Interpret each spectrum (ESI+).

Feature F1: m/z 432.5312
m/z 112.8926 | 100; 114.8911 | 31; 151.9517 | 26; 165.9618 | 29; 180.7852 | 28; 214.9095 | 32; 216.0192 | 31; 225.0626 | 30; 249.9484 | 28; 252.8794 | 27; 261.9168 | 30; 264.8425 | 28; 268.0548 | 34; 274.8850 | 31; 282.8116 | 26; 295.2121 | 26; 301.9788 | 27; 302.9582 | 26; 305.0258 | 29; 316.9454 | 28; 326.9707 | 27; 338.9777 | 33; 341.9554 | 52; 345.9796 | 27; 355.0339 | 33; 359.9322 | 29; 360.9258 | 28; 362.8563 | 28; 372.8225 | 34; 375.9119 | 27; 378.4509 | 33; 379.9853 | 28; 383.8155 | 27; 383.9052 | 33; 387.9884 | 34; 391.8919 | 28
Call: Likely inorganic or metal-containing ion. (p = 0.65). RT = 0.3 min

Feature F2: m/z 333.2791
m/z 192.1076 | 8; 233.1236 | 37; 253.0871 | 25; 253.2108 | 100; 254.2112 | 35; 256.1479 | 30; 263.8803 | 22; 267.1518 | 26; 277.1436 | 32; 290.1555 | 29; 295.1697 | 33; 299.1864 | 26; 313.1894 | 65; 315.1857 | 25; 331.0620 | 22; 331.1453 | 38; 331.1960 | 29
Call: Tentative composition C20H38NaO2+. This ion alone may not settle the call. Some main peaks are unassigned, so the spectrum may be mixed. RT = 6.0 min

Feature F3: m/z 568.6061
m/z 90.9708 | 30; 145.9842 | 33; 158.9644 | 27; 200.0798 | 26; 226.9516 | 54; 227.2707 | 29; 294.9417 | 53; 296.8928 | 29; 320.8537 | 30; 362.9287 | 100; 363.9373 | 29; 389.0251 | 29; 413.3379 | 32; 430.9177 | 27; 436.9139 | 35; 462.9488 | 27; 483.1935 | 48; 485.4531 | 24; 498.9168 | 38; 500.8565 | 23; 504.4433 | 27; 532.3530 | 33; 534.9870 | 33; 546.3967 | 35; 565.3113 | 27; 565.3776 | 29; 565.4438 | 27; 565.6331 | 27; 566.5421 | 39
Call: Likely inorganic or metal-containing ion. (p = 0.65). RT = 9.2 min

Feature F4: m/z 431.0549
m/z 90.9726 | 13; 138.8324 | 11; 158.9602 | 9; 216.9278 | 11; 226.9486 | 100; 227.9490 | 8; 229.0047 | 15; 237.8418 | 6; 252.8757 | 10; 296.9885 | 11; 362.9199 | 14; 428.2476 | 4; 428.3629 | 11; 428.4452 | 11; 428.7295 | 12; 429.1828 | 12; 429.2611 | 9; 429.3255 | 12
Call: Likely inorganic or metal-containing ion. (p = 0.65). RT = 10.1 min

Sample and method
Species named by the depositors: Homo sapiens
MS platform: maXis
Project: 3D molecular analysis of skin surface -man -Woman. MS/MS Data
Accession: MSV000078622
